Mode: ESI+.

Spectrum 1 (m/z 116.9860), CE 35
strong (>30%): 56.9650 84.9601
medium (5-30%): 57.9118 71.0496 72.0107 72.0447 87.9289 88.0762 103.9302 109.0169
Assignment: Reads as inorganic or metal-containing ion. This scan alone may not settle the call. Estimated probability 0.78. Retention 4.2 min.

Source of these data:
Organism or sample type: Vibrio cholerae
Instrument: Thermo Fusion Orbitrap
Study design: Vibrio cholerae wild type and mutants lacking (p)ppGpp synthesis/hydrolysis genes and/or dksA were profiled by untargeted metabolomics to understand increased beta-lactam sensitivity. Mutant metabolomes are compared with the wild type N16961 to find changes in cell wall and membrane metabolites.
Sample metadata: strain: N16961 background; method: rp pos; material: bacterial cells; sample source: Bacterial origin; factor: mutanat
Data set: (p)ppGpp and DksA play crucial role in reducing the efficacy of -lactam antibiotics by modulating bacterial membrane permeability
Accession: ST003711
